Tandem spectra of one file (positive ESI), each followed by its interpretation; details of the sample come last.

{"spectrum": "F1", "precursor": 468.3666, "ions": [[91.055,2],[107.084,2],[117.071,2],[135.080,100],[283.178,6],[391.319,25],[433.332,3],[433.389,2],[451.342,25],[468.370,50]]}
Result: Losses from the precursor: NH3 to 451.342. C27H50NO5+; most likely C27H46O5 as [M+NH4]+. No structure assigned. (p = 0.84). tR 4.2 min.

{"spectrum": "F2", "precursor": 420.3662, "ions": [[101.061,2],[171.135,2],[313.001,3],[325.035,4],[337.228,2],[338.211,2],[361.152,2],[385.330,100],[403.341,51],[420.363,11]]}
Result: Losses from the precursor: NH3 to 403.341, H2O + NH3 to 385.330. Formula candidates: C23H50NO5+ (50% of fragment height). If right, neutral C23H46O5, [M+NH4]+. tR 3.5 min.

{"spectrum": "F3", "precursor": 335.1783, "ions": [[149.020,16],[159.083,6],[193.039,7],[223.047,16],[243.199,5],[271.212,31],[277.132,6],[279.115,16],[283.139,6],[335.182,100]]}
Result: Losses from the precursor: C4H8 to 279.115. tR 4.6 min.

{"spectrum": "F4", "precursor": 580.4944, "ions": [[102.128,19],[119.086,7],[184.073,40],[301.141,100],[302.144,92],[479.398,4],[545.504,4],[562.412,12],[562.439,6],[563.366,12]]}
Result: Low-mass fragments fit 119.086 C9H11+, 102.128 C6H16N+. tR 4.2 min.

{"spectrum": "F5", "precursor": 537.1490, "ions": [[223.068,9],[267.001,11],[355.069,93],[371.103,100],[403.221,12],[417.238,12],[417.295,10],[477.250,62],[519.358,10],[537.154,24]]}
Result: Likely siloxane background ion. (p = 0.95). tR 3.0 min.

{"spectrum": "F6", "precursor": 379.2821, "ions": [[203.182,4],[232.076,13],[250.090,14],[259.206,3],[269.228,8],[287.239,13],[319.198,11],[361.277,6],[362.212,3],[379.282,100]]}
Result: Best ion formula, uncertain: C23H39O4+. A better scan would help confirm this. tR 2.2 min.

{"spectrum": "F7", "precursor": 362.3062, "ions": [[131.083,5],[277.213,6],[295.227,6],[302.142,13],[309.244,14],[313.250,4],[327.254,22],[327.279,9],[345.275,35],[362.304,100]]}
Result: Best ion formula, uncertain: C23H40NO2+. A better scan would help confirm this. tR 4.2 min.

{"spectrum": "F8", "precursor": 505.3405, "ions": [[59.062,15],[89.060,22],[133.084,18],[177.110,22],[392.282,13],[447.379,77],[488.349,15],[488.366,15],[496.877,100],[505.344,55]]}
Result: Low-mass fragments fit 89.060 C4H9O2+. tR 3.7 min.

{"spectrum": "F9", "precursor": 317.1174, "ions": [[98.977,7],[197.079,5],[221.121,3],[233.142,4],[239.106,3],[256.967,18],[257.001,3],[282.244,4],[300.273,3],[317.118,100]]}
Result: Unassigned. tR 3.1 min.

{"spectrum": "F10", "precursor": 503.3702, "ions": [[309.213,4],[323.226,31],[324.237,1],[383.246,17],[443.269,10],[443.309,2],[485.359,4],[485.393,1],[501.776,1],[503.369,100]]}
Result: Losses from the precursor: H2O to 485.359. Best ion formula, uncertain: C29H52NaO5+. This ion alone may not settle the call. tR 3.3 min.

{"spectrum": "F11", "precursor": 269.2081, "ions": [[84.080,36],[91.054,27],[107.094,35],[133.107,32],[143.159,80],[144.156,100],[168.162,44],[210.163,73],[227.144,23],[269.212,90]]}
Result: Unassigned. tR 3.5 min.

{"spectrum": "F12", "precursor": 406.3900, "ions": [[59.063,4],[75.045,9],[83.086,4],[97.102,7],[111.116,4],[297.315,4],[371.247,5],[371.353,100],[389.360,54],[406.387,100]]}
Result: Losses from the precursor: H2O + NH3 to 371.353. Low-mass fragments fit 97.102 C7H13+, 75.045 C3H7O2+. tR 4.1 min.

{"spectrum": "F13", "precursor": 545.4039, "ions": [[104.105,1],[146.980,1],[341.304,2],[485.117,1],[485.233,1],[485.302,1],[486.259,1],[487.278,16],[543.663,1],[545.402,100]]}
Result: Best ion formula, uncertain: C28H58NaO8+. This ion alone may not settle the call. tR 2.5 min.

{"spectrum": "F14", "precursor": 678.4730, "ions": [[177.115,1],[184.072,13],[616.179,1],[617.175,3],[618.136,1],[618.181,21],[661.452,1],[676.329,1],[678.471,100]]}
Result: Best ion formula, uncertain: C35H69NO9P+. tR 3.1 min.

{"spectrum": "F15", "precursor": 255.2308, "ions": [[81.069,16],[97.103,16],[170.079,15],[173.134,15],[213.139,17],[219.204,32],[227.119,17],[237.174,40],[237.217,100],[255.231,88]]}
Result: Ion formula C16H31O2+; adduct and structure open. tR 2.2 min.

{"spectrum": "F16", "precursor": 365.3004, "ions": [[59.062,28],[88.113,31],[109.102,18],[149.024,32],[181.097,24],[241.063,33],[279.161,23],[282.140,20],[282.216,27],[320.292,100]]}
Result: Low-mass fragments fit 109.102 C8H13+, 88.113 C5H14N+. tR 3.5 min.

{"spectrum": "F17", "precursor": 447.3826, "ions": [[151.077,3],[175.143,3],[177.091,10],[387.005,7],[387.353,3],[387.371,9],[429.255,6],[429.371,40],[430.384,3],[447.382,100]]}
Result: Losses from the precursor: H2O to 429.371. C29H51O3+; most likely C29H50O3 as [M+H]+. No structure assigned. (p = 0.86). tR 4.6 min.
Chance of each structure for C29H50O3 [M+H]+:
Tocopherylquinone, CC1=C(C)C(=O)C(CCC(C)(O)CCCC(C)CCCC(C)CCCC(C)C)=C(C)C1=O, p=0.47
CCC(CCC(C)C1CCC2C3=C(CCC21C)C1(C)CCCCC1(O)C(O)C3O)C(C)C, p=0.04
CCC(CCC(C)C1CCC2C3CC(=O)C4(O)CC(O)CCC4(C)C3CCC12C)C(C)C, p=0.03
something else, p=0.46

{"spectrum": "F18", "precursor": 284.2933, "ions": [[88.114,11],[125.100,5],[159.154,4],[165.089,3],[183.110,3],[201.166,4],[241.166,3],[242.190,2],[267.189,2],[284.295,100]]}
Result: No annotation. tR 3.1 min.

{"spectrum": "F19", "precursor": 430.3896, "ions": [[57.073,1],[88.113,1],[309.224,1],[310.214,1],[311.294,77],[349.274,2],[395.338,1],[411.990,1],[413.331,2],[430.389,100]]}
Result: Best ion formula, uncertain: C25H52NO4+. (p = 0.56). tR 2.8 min.
Chance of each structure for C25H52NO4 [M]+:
bis(2-hydroxyethyl)-methyl-(2-octadecanoyloxyethyl)azanium, CCCCCCCCCCCCCCCCCC(=O)OCC[N+](C)(CCO)CCO, p=0.13
something else, p=0.87

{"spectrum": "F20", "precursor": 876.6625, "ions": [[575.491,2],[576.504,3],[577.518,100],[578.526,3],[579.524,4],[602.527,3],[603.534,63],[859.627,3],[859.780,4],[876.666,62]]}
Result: Best ion formula, uncertain: C44H94NO15+. This spectrum alone may not be enough to confirm it. tR 3.1 min.

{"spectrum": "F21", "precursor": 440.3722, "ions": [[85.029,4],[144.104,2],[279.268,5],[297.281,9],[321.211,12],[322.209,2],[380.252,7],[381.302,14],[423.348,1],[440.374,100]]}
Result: Main product ions: 381.302 C23H41O4+, 297.281 C19H37O2+, 279.268 C19H35O+, 85.029 C4H5O2+. Best ion formula, uncertain: C26H50NO4+. Likely class: Fatty Acyls. (p = 0.86). tR 2.4 min.

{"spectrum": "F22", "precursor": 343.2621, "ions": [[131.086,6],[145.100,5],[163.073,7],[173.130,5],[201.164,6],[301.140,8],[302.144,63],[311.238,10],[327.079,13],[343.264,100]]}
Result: Low-mass fragments fit 131.086 C10H11+. tR 3.8 min.

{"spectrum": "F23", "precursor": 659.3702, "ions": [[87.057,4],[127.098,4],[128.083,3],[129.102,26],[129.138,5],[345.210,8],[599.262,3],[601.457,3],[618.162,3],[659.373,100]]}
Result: Low-mass fragments fit 129.138 C7H17N2+. tR 2.2 min.

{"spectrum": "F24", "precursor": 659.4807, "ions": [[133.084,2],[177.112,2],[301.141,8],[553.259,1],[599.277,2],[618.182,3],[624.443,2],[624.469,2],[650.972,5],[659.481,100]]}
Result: Losses from the precursor: H2O + NH3 to 624.443. tR 3.6 min.

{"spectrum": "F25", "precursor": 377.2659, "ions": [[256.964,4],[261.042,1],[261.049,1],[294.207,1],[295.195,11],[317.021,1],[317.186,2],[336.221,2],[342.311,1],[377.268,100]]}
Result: Best ion formula, uncertain: C21H38NaO4+. This ion alone may not settle the call. tR 2.3 min.

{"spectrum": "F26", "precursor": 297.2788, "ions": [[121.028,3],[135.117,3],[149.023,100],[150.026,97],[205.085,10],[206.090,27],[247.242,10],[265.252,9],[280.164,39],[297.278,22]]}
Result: Ion formula C19H37O2+; adduct and structure open. This ion alone may not settle the call. Some main peaks are unassigned, so the spectrum may be mixed. tR 4.8 min.

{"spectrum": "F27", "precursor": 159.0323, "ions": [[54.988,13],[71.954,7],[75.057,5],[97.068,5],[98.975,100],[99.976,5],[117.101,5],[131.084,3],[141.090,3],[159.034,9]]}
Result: Likely inorganic or metal-containing ion. (p = 0.80). tR 3.0 min.

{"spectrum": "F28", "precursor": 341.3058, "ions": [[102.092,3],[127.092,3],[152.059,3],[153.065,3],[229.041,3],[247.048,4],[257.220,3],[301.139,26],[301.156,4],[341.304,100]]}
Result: Low-mass fragments fit 102.092 C5H12NO+. tR 3.7 min.

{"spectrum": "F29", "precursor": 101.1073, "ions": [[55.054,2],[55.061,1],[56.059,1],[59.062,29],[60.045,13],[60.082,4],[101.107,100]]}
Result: C5H13N2+; most likely C5H12N2 as [M+H]+. No structure assigned. tR 3.4 min.

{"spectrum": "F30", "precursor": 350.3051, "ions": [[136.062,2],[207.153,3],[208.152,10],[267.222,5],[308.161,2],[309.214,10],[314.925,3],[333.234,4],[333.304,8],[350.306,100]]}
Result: Best ion formula, uncertain: C22H40NO2+. tR 2.6 min.

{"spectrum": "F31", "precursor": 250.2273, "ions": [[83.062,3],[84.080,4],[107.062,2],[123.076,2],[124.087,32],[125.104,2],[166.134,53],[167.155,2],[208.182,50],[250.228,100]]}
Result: C15H28N3+; most likely C15H27N3 as [M+H]+. No structure assigned. (p = 0.87). tR 2.8 min.

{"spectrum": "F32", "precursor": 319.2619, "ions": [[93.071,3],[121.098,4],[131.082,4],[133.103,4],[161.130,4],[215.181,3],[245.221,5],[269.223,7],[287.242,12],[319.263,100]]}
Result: Best ion formula, uncertain: C21H35O2+. tR 4.0 min.

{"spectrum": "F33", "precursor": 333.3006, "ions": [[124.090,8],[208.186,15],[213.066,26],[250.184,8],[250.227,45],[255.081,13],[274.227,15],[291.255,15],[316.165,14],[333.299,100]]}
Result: Losses from the precursor: C3H6 to 291.255, C3H9N to 274.227. tR 4.4 min.

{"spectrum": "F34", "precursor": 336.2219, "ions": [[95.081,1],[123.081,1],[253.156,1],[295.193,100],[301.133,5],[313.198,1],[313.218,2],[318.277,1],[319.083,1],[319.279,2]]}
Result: Formula candidates: C16H34NO4S+ (45% of fragment height). tR 2.3 min.

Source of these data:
Sample origin: Mus musculus
Medium: high fat diet for 10 weeks
Material: liver
Method: QTOF positive mode
Genotype: knockout
Title: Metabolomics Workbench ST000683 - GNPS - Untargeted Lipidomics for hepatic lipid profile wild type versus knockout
Keywords: Metabolomics Workbench, ST000683, MS analysis
Accession: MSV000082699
